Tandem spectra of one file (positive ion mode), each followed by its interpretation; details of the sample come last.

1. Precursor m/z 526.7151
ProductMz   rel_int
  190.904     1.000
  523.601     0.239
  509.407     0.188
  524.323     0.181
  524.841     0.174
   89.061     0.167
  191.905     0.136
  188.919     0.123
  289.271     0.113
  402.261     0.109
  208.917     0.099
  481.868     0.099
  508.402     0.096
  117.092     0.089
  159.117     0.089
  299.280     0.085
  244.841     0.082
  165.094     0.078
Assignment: Small ions: 159.117 C12H15+, 117.092 C6H13O2+. No formula scored well. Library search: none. tR 9.3 min.

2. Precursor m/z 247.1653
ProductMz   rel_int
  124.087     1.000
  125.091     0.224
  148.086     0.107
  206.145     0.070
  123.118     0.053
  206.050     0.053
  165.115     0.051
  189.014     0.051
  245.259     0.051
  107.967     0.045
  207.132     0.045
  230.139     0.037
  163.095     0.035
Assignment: Ion formula probably C12H19N6+. This scan alone may not settle the call. (p = 0.89). tR 9.4 min.
Annotated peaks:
  148.086: C8H10N3+ (loss of C4H9N3)
  124.087: C6H10N3+

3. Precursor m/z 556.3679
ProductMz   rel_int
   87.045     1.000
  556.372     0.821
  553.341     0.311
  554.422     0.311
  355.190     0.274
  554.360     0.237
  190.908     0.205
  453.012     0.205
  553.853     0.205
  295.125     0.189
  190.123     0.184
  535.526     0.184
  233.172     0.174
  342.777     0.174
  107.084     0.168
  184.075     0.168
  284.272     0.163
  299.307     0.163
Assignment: Small ions: 87.045 C4H7O2+. No formula scored well. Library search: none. tR 9.4 min.

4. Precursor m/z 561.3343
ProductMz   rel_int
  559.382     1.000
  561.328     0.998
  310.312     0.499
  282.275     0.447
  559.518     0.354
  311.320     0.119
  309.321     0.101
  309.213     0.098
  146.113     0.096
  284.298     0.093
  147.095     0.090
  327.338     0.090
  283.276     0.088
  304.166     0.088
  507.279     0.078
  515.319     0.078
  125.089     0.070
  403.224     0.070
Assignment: No formula scored well. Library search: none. tR 9.4 min.

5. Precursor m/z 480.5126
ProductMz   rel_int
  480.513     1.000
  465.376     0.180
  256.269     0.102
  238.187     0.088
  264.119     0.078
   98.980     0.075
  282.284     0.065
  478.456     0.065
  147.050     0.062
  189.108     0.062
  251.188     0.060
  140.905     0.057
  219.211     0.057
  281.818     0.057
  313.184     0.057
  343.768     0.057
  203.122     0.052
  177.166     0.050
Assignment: Ion formula probably C32H66NO+. This scan alone may not settle the call. tR 9.5 min.

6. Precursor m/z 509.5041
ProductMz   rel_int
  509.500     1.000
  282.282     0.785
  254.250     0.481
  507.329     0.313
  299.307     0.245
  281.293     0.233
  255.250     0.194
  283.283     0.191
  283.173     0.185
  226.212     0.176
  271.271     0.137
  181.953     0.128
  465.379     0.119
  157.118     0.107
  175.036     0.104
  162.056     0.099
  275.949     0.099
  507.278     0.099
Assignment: Ion formula probably C32H65N2O2+. This scan alone may not settle the call. Some main peaks are unassigned, so the spectrum may be mixed. tR 9.7 min.

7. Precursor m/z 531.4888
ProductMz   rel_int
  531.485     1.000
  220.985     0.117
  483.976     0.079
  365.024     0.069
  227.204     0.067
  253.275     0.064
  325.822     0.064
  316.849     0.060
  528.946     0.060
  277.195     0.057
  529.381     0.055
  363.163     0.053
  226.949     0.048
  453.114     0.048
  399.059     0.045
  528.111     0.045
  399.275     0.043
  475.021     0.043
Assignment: Ion formula probably C32H64N2NaO2+. Another ion of the same compound would help confirm this. tR 9.7 min.

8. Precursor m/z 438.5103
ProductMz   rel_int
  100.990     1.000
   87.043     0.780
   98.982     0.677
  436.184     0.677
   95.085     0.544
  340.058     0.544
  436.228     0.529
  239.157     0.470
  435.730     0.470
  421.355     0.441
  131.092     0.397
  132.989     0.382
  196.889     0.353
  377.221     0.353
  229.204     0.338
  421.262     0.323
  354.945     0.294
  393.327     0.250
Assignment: Likely inorganic or metal-containing ion. This scan alone may not settle the call. (p = 0.55). tR 9.8 min.

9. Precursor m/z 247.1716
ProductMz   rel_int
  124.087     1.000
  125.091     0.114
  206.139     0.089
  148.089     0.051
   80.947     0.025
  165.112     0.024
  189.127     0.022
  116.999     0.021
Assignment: The ion at 124.087 would be the monomer if this is a proton-bound dimer. Tentative formulas, best first: C13H27O2S+ (39% of fragment height). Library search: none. tR 9.8 min.

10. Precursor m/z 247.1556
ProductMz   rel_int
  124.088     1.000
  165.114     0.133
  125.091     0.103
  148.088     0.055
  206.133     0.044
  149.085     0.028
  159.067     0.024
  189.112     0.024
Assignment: Tentative formulas, best first: C13H19N4O+ (60% of fragment height). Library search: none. tR 9.9 min.

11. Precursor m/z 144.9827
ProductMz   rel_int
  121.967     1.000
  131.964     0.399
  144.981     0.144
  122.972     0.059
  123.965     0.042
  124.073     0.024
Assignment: Likely inorganic or metal-containing ion. (p = 0.80). tR 9.9 min.

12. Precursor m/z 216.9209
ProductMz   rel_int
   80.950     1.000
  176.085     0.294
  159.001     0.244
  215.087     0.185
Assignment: Probably not a sample metabolite as such: salt cluster ion, C2O2ClF3Na3+. This scan alone may not settle the call. (p = 0.92). tR 9.9 min.

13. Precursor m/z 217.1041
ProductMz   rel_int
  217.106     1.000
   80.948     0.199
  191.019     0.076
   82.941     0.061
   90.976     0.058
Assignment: Likely inorganic or metal-containing ion. This scan alone may not settle the call. (p = 0.76). tR 10.1 min.

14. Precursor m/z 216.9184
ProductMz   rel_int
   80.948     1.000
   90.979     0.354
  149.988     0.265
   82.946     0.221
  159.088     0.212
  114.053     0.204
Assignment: Likely inorganic or metal-containing ion. This scan alone may not settle the call. (p = 0.66). tR 10.1 min.

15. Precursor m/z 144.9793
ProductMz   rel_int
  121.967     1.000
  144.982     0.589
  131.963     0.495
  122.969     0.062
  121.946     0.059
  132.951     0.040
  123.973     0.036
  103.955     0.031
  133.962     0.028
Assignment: Likely inorganic or metal-containing ion. (p = 0.80). tR 10.2 min.

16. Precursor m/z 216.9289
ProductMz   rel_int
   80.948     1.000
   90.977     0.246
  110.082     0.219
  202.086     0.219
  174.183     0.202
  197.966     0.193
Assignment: Likely inorganic or metal-containing ion. This scan alone may not settle the call. (p = 0.63). tR 10.2 min.

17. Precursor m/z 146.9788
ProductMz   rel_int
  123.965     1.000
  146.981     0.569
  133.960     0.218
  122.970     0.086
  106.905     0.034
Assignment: Likely inorganic or metal-containing ion. (p = 0.80). tR 10.4 min.

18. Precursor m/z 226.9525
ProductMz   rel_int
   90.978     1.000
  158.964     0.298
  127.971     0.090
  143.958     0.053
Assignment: Probably not a sample metabolite as such: salt cluster ion, C3HO4F3Na3+. (p = 0.97). tR 10.4 min.

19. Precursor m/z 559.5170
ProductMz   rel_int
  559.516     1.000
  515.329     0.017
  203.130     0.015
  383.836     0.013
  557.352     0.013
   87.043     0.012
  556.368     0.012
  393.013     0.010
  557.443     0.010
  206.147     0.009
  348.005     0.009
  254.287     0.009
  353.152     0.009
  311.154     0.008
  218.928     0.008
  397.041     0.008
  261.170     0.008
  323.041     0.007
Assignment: Ion formula probably C34H68N2NaO2+. Another ion of the same compound would help confirm this. tR 10.4 min.

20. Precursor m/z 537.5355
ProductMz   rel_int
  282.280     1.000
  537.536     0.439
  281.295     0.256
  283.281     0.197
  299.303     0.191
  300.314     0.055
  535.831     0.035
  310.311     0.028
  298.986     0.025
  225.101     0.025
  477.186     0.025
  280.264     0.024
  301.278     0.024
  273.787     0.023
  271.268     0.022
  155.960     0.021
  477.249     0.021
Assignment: [M+H]+ of C34H68N2O2; a weak lead is N-[2-(hexadecanoylamino)ethyl]hexadecanamide, CCCCCCCCCCCCCCCC(=O)NCCNC(=O)CCCCCCCCCCCCCCC or something close to it. Class: Fatty Acyls. (p = 0.65). tR 10.4 min.
Structure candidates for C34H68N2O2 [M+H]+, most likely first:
  N-[2-(hexadecanoylamino)ethyl]hexadecanamide, CCCCCCCCCCCCCCCC(=O)NCCNC(=O)CCCCCCCCCCCCCCC, p=0.65
  not listed, p=0.35
Annotated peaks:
  537.536: C34H69N2O2+ (precursor)
  299.303: C18H39N2O+
  282.280: C18H36NO+
  281.295: C18H37N2+

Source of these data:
Mass spectrometer: maXis
Study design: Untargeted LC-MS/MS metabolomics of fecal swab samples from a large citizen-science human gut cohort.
Run type: blank
Project: AmericanGut3K dataset
